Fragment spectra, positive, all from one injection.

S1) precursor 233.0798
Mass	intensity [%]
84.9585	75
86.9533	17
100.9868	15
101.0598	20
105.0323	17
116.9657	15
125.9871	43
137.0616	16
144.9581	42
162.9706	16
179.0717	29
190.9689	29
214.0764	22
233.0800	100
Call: Low-mass fragments fit 101.0598 C5H9O2+. Observed at 43 s.

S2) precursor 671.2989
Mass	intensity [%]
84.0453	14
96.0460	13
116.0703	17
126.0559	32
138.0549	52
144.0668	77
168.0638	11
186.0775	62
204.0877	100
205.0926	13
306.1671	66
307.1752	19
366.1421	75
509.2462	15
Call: Ion formula probably C26H47N4O16+. Observed at 44 s.
Annotated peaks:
  509.2462 = C20H37N4O11+ (loss of C6H10O5)
  366.1421 = C17H22N2O7+•
  307.1752 = C14H27O7+
  306.1671 = C12H24N3O6+
  204.0877 = C8H14NO5+
  144.0668 = C6H10NO3+
  138.0549 = C7H8NO2+
  126.0559 = C6H8NO2+
  116.0703 = C5H10NO2+
  84.0453 = C4H6NO+

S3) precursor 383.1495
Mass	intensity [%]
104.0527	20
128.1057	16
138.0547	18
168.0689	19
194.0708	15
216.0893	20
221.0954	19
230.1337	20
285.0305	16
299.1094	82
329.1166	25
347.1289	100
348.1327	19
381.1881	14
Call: C14H27N2O8S+; most likely C14H26N2O8S as [M+H]+. No structure assigned. Class: Carboxylic acids and derivatives. A better scan would help confirm this. Observed at 44 s.
Possible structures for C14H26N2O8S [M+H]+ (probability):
  CSCCC(NCC(=O)C(O)C(O)C(O)CO)C(=O)NC(C)C(=O)O (in silico): 0.07
  CSCCC(NC(=O)C(C)NCC(=O)C(O)C(O)C(O)CO)C(=O)O (in silico): 0.03
  not listed: 0.90
Annotated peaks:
  347.1289 = C14H23N2O6S+ (loss of 2 H2O)
  329.1166 = C14H21N2O5S+ (loss of 3 H2O)
  221.0954 = C8H17N2O3S+ (loss of C6H10O5)
  216.0893 = C12H12N2O2+•
  168.0689 = C5H14NO3S+
  138.0547 = C7H8NO2+
  104.0527 = C4H10NS+

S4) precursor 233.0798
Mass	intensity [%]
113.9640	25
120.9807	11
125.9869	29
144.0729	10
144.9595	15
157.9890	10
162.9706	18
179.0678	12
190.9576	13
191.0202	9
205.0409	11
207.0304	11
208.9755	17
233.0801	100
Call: Ion formula probably C11H14NaO4+. This ion alone may not settle the call. Much of the strong signal is not assigned to this ion. Observed at 45 s.

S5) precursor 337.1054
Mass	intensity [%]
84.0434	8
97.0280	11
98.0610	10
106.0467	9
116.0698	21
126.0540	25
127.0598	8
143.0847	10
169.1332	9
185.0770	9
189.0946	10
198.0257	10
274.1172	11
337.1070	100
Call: The ion is C18H18NaO5+. This ion alone may not settle the call. Observed at 45 s.

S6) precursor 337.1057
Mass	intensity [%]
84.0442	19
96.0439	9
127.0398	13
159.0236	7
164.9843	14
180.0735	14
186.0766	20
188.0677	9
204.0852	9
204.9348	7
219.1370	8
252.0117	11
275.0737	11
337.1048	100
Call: Ion formula probably C18H18NaO5+. This ion alone may not settle the call. Observed at 46 s.

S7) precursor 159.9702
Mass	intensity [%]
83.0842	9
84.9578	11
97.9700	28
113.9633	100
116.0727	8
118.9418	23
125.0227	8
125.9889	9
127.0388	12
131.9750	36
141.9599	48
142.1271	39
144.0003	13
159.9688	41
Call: Ion formula probably C4H2NO4S+. A better scan would help confirm this. Observed at 47 s.

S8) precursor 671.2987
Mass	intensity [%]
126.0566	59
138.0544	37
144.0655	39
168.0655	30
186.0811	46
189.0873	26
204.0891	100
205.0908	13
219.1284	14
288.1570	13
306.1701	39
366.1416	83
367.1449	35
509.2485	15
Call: Ion formula probably C26H47N4O16+. Observed at 47 s.
Annotated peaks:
  366.1416 = C17H22N2O7+•
  306.1701 = C17H24NO4+
  204.0891 = C11H12N2O2+•
  189.0873 = C7H13N2O4+
  168.0655 = C8H10NO3+
  144.0655 = C6H10NO3+
  138.0544 = C7H8NO2+

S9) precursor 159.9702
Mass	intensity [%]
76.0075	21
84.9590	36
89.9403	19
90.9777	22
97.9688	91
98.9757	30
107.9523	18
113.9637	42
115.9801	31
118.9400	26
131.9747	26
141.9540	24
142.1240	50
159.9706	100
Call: Reads as inorganic or metal-containing ion. Observed at 48 s.

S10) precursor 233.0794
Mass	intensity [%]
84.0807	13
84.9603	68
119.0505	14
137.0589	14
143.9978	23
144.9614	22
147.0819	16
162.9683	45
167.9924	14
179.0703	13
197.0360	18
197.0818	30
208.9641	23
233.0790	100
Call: Low-mass fragments fit 84.0807 C5H10N+. Often a marker: 84.0807 (lysine or pipecolate immonium); isomers are possible. Observed at 48 s.

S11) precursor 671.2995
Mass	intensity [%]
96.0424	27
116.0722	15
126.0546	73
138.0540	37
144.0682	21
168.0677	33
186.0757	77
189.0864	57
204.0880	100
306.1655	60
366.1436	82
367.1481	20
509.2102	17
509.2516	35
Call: Ion formula probably C26H47N4O16+. Observed at 48 s.
Annotated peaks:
  509.2516 = C25H37N2O9+ (loss of CH10N2O7)
  366.1436 = C17H22N2O7+•
  306.1655 = C12H24N3O6+
  204.0880 = C8H14NO5+
  189.0864 = C7H13N2O4+
  186.0757 = C8H12NO4+
  168.0677 = C11H8N2+•
  144.0682 = C9H8N2+•
  138.0540 = C5H6N4O+•
  126.0546 = C6H8NO2+

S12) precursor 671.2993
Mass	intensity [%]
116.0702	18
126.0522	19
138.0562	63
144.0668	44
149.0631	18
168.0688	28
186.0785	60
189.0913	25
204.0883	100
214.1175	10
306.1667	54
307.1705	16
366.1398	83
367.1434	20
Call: Ion formula probably C26H47N4O16+. Observed at 49 s.
Annotated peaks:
  366.1398 = C14H24NO10+
  306.1667 = C12H24N3O6+
  189.0913 = C12H13O2+
  186.0785 = C11H10N2O+•
  168.0688 = C11H8N2+•
  144.0668 = C6H10NO3+
  138.0562 = C7H8NO2+
  116.0702 = C5H10NO2+

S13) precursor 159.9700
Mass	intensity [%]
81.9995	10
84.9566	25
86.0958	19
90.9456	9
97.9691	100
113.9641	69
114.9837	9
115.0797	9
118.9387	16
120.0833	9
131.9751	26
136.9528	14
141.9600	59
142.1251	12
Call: Reads as inorganic or metal-containing ion. Observed at 50 s.

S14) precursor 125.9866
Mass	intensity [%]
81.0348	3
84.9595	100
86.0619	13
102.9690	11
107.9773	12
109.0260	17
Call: Reads as inorganic or metal-containing ion. Observed at 50 s.

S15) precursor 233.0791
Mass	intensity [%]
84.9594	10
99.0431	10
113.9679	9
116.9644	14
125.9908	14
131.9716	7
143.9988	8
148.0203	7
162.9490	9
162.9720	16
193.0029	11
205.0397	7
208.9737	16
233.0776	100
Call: Ion formula probably C11H14NaO4+. This ion alone may not settle the call. Observed at 51 s.

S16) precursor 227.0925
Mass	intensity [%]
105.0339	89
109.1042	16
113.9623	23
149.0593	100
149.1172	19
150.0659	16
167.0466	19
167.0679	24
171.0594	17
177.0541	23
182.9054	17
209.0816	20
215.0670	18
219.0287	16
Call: The ion is C11H15O5+. Observed at 52 s.

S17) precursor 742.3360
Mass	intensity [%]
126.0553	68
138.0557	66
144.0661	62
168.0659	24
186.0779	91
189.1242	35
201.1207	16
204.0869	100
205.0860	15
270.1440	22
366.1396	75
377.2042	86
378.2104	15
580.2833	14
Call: Losses from the precursor: C6H10O5 to 580.2833. Low-mass fragments fit 168.0659 C8H10NO3+, 144.0661 C6H10NO3+, 138.0557 C7H8NO2+, 126.0553 C6H8NO2+. Observed at 53 s.

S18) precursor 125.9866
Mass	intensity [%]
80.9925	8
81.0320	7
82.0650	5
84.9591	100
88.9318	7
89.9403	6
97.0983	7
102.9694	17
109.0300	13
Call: Reads as inorganic or metal-containing ion. Observed at 53 s.

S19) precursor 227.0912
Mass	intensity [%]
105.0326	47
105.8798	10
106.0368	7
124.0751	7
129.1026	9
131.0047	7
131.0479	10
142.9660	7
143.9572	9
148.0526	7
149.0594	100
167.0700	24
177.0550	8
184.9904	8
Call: The ion is C11H15O5+. A better scan would help confirm this. Observed at 54 s.
Possible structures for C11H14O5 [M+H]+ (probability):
  Genipin, COC(=O)C1=COC(O)C2C(CO)=CCC12: 0.23
  COc1cc(C(O)C(=O)O)c(C)c(C)c1O: 0.05
  not listed: 0.72
Annotated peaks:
  177.0550 = C10H9O3+ (loss of CH6O2)
  167.0700 = C9H11O3+ (loss of C2H4O2)
  149.0594 = C9H9O2+ (loss of C2H6O3)

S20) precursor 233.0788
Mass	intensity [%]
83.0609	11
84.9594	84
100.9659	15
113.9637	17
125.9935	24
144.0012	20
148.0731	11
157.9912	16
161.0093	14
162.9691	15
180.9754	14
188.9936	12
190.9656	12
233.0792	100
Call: Ion formula probably C11H14NaO4+. This ion alone may not settle the call. Much of the strong signal is not assigned to this ion. Observed at 54 s.

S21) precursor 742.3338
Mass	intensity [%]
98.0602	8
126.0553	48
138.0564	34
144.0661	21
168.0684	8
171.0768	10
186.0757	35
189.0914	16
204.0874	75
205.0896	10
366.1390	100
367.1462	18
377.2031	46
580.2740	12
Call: Low-mass fragments fit 171.0768 C7H11N2O3+, 144.0661 C6H10NO3+, 126.0553 C6H8NO2+, 98.0602 C5H8NO+. Observed at 55 s.

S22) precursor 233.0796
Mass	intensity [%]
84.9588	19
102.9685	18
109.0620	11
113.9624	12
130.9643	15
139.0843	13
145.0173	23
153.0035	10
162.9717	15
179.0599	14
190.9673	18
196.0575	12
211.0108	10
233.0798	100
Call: Ion formula probably C11H14NaO4+. This ion alone may not settle the call. Much of the strong signal is not assigned to this ion. Observed at 56 s.

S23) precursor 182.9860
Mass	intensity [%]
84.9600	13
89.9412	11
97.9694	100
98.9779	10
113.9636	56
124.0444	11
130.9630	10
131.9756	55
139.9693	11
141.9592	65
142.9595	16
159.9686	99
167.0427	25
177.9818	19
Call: Reads as inorganic or metal-containing ion. Observed at 56 s.

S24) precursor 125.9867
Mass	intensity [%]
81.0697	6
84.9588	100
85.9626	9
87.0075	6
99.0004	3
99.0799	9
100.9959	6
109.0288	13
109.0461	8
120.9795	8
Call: Reads as inorganic or metal-containing ion. Observed at 57 s.

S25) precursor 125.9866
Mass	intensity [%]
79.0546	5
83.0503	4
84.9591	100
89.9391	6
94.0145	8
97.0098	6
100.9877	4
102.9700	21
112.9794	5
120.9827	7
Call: Likely calcium adduct ion: CaC3H4NO2+. Observed at 58 s.

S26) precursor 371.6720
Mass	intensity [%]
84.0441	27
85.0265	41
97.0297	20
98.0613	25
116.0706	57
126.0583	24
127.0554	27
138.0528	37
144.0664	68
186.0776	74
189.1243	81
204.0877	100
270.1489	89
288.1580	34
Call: Low-mass fragments fit 144.0664 C6H10NO3+, 116.0706 C5H10NO2+, 84.0441 C4H6NO+. Often a marker: 84.0441 (glutamate or glutamine fragment); isomers are possible. Observed at 58 s.

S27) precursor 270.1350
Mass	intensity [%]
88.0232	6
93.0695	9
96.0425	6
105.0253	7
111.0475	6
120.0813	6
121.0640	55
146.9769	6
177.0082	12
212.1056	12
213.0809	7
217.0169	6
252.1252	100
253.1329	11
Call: Ion formula probably C13H20NO5+. A better scan would help confirm this. Observed at 58 s.

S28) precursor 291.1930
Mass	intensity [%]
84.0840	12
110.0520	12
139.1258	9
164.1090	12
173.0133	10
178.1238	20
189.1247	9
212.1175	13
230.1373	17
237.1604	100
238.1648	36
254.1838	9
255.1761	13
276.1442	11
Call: C13H27N2O5+; most likely C13H26N2O5 as [M+H]+. No structure assigned. A better scan would help confirm this. Observed at 58 s.
Annotated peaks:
  237.1604 = C13H21N2O2+ (loss of 3 H2O)
  189.1247 = C8H17N2O3+ (loss of C5H10O2)
  178.1238 = C11H16NO+ (loss of C2H11NO4)

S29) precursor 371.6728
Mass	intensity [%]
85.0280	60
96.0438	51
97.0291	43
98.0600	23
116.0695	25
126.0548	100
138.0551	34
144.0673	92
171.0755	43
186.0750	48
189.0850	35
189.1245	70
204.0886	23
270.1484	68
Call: Low-mass fragments fit 138.0551 C7H8NO2+, 126.0548 C6H8NO2+, 98.0600 C5H8NO+, 97.0291 C5H5O2+. Observed at 60 s.

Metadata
Organism: Homo sapiens
Instrument: maXis
Preparation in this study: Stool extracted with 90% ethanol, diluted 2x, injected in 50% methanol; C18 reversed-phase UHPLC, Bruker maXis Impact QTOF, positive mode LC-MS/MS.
Treatment: antibiotic use: <6 months
Clinical group: rotavirus vaccine responder
Extract: 90% ethanol
Material: stool
Cesarean delivery: Yes
Data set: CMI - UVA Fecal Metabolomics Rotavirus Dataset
